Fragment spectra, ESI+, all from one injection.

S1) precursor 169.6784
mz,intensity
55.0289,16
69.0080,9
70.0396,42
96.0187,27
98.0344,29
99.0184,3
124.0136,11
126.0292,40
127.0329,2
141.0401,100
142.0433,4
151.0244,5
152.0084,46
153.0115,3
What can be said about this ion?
Formula: undetermined. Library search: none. Observed at 135 s.

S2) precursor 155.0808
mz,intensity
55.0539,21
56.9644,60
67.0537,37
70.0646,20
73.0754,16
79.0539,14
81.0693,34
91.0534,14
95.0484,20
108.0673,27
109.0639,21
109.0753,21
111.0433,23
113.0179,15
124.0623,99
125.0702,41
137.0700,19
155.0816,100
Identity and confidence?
Likely formula C7H10N2O2 ([M+H]+, ion C7H11N2O2+). Class: Diazines. Estimated probability 0.77. Observed at 284 s.
Fragment ions: 55.0539: C4H7+ (loss of C3H4N2O2) | 67.0537: C5H7+ (loss of C2H4N2O2) | 70.0646: C4H8N+ (loss of C3H3NO2) | 73.0754: C3H9N2+ (loss of C4H2O2) | 79.0539: C6H7+ (loss of CH4N2O2) | 81.0693: C6H9+ (loss of CH2N2O2) | 95.0484: C6H7O+ (loss of CH4N2O) | 108.0673: C6H8N2+• | 109.0753: C6H9N2+ (loss of CH2O2) | 111.0433: C6H7O2+ (loss of CH4N2) | 124.0623: C6H8N2O+• | 125.0702: C6H9N2O+ (loss of CH2O) | 137.0700: C7H9N2O+ (loss of H2O) | 155.0816: C7H11N2O2+ precursor

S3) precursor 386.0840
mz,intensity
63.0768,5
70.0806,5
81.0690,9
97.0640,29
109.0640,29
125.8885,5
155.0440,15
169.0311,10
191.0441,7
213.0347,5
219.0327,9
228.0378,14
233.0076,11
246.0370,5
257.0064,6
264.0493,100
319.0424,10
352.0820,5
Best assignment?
By mass alone: 155.0440 C6H7N2O3+, 109.0640 C7H9O+, 97.0640 C6H9O+, 81.0690 C6H9+. Formula: undetermined. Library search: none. Observed at 110 s.

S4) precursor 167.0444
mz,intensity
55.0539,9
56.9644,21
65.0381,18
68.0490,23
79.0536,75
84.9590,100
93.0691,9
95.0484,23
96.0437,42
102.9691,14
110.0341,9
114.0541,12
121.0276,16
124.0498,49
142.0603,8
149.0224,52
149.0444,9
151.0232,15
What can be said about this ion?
Best ion formula, uncertain: C7H7N2O3+. Possibly formed in the source. Observed at 111 s.

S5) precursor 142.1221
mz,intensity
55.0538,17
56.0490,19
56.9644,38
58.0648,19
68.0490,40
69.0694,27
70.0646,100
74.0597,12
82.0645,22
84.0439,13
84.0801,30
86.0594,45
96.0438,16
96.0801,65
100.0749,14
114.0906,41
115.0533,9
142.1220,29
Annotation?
Likely formula C8H15NO ([M+H]+, ion C8H16NO+). Estimated probability 0.79. Observed at 204 s.
Fragment ions: 55.0538: C4H7+ (loss of C4H9NO) | 56.0490: C3H6N+ (loss of C5H10O) | 58.0648: C3H8N+ (loss of C5H8O) | 68.0490: C4H6N+ (loss of C4H10O) | 69.0694: C5H9+ (loss of C3H7NO) | 70.0646: C4H8N+ (loss of C4H8O) | 74.0597: C3H8NO+ (loss of C5H8) | 82.0645: C5H8N+ (loss of C3H8O) | 84.0439: C4H6NO+ (loss of C4H10) | 84.0801: C5H10N+ (loss of C3H6O) | 86.0594: C4H8NO+ (loss of C4H8) | 96.0801: C6H10N+ (loss of C2H6O) | 100.0749: C5H10NO+ (loss of C3H6) | 114.0906: C6H12NO+ (loss of C2H4) | 142.1220: C8H16NO+ precursor

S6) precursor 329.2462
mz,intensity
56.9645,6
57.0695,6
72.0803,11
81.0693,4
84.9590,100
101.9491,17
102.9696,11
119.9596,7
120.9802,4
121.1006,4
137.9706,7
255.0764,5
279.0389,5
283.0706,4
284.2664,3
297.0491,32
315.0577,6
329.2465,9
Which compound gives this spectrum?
By mass alone: 72.0803 C4H10N+, 57.0695 C4H9+. Formula: undetermined. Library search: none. Observed at 502 s.

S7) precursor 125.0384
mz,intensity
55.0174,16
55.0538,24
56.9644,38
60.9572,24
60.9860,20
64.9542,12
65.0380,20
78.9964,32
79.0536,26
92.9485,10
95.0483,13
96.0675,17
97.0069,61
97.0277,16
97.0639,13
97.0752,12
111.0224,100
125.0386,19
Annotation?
Precursor loses C2H4 to 97.0069, C2H6O to 78.9964. Formula: undetermined. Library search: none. Observed at 559 s.

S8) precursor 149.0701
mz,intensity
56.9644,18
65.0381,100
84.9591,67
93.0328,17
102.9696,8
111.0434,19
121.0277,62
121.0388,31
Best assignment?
Best ion formula, uncertain: C8H9N2O+. The call may need more than this one scan. Observed at 272 s.

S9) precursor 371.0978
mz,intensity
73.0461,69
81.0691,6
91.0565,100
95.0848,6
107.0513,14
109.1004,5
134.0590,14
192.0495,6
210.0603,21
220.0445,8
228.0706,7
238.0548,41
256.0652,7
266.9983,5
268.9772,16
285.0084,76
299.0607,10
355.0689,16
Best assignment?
By mass alone: 109.1004 C8H13+, 95.0848 C7H11+, 81.0691 C6H9+. Formula: undetermined. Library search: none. Observed at 350 s.

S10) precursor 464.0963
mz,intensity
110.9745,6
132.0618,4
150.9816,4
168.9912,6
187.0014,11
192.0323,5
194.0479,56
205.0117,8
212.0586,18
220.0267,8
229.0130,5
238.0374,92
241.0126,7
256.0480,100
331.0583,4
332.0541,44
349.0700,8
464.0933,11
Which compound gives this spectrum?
Precursor loses C5H8O4 to 332.0541. Tentative formulas, best first: C16H24N3O9P2+ (89% of fragment height). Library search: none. Observed at 190 s.

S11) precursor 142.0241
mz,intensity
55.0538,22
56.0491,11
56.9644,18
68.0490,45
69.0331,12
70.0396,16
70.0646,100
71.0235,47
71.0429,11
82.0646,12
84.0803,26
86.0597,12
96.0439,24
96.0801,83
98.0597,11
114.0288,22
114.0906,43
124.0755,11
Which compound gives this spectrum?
Composition C4H4N3O3+; not identified further. Possibly formed in the source. Some main peaks are unassigned, so the spectrum may be mixed. Observed at 134 s.

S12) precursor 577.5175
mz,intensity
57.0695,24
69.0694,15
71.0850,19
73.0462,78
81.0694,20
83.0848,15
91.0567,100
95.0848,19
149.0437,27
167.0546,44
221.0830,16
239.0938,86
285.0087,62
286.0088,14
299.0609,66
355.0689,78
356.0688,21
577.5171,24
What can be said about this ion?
Reads as siloxane background ion. Estimated probability 0.95. Observed at 491 s.

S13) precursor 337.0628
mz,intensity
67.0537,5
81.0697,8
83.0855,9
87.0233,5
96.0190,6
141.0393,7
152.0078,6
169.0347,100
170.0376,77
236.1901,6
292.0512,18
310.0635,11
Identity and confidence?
Composition C10H9N8O6+; not identified further. Another ion of the same compound would help confirm this. Some main peaks are unassigned, so the spectrum may be mixed. Observed at 134 s.

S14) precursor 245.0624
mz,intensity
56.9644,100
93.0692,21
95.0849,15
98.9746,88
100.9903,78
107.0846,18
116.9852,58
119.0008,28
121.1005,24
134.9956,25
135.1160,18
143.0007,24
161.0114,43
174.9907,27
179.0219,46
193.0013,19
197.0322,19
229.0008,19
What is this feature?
By mass alone: 107.0846 C8H11+, 93.0692 C7H9+. Formula: undetermined. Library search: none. Observed at 178 s.

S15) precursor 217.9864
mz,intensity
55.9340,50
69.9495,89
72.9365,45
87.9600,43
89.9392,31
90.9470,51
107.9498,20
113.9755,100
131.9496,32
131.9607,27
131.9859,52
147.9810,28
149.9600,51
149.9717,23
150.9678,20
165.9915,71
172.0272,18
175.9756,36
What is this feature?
Reads as inorganic or metal-containing ion. Estimated probability 0.80. Observed at 181 s.

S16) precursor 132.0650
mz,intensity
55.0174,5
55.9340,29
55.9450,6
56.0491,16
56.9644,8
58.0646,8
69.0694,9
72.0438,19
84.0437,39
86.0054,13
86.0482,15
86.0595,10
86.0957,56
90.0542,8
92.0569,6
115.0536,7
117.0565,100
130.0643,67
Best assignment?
Best ion formula, uncertain: C5H10NO3+. Some main peaks are unassigned, so the spectrum may be mixed. Observed at 150 s.

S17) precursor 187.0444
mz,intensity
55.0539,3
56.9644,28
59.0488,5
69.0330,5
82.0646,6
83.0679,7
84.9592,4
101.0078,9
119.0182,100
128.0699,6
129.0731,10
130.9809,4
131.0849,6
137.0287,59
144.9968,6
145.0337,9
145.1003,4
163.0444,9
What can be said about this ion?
Formula: undetermined. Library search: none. Observed at 196 s.

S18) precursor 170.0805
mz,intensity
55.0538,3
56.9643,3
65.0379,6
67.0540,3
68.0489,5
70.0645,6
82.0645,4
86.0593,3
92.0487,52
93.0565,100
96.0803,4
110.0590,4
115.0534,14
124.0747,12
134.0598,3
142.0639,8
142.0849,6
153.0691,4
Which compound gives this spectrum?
Likely formula C8H11NO3 ([M+H]+, ion C8H12NO3+). Estimated probability 0.72. Observed at 462 s.
Candidates for C8H11NO3 [M+H]+, with the chance of each: pyridoxine, Cc1ncc(CO)c(CO)c1O (0.12) | 2-hydroxy-1-[1-(2-hydroxyethyl)pyrrol-2-yl]ethanone, O=C(CO)c1cccn1CCO (0.06) | 7-(hydroxymethyl)-2,3-dihydro-1H-pyrrolizine-1,2-diol, OCc1ccn2c1C(O)C(O)C2 (0.04) | other (0.78)
Fragment ions: 65.0379: C5H5+ (loss of C3H7NO3) | 68.0489: C4H6N+ (loss of C4H6O3) | 70.0645: C4H8N+ (loss of C4H4O3) | 82.0645: C5H8N+ (loss of C3H4O3) | 92.0487: C6H6N+ (loss of C2H6O3) | 93.0565: C6H7N+• | 96.0803: C6H10N+ (loss of C2H2O3) | 124.0747: C7H10NO+ (loss of CH2O2) | 142.0849: C7H12NO2+ (loss of CO)

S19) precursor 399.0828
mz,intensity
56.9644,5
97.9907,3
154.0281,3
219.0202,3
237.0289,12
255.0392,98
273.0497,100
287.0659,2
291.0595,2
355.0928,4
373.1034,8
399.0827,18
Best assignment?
Precursor loses C6H10O5 to 237.0289. Tentative formulas, best first: C16H19N2O8S+ (84% of fragment height). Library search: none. Observed at 417 s.

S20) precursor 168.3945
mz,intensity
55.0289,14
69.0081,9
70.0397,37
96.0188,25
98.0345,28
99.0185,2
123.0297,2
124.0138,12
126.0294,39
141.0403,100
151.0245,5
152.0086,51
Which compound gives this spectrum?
Formula: undetermined. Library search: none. Observed at 134 s.

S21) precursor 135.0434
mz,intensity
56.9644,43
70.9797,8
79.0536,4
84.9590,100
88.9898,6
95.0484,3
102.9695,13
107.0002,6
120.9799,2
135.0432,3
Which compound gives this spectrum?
Probably not a sample metabolite as such: calcium adduct ion, CaC2H11N2O2+. Estimated probability 0.84. Observed at 457 s.

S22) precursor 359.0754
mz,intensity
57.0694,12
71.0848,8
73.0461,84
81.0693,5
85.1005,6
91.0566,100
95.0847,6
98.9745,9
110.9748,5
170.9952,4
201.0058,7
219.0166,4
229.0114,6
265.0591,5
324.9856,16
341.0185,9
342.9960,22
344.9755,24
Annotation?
Best ion formula, uncertain: C18H15O8+. The call may need more than this one scan. Some main peaks are unassigned, so the spectrum may be mixed. Observed at 193 s.

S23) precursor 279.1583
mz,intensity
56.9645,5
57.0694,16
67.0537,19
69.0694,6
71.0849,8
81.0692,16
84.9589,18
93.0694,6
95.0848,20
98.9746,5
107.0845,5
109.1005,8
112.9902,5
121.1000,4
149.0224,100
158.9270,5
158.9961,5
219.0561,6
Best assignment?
Likely formula C16H22O4 ([M+H]+, ion C16H23O4+). A better scan would help confirm this. Estimated probability 0.75. Observed at 420 s.
Fragment ions: 57.0694: C4H9+ | 67.0537: C5H7+ | 69.0694: C5H9+ | 71.0849: C5H11+ | 81.0692: C6H9+ (loss of C10H14O4) | 93.0694: C7H9+ (loss of C9H14O4) | 95.0848: C7H11+ (loss of C9H12O4) | 107.0845: C8H11+ (loss of C8H12O4) | 109.1005: C8H13+ (loss of C8H10O4) | 121.1000: C9H13+ (loss of C7H10O4) | 149.0224: C8H5O3+ (loss of C8H18O)

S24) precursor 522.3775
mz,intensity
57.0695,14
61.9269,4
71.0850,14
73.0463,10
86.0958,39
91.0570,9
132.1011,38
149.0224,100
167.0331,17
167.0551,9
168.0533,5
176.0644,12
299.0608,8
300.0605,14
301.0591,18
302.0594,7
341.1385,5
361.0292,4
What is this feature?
By mass alone: 167.0551 C6H7N4O2+, 132.1011 C6H14NO2+, 86.0958 C5H12N+, 71.0850 C5H11+, 57.0695 C4H9+. Often a marker: 86.0958 (leucine or isoleucine immonium); isomers are possible. Formula: undetermined. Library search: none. Observed at 199 s.

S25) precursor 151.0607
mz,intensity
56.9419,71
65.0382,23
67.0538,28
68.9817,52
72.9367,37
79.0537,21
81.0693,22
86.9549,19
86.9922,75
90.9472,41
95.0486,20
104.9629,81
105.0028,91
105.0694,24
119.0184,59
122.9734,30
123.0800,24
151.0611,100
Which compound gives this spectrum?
Best ion formula, uncertain: C6H7N4O+. The call may need more than this one scan. Some main peaks are unassigned, so the spectrum may be mixed. Observed at 333 s.

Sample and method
Sample origin: Homo sapiens
Acquired on: Orbitrap Fusion Lumos
Run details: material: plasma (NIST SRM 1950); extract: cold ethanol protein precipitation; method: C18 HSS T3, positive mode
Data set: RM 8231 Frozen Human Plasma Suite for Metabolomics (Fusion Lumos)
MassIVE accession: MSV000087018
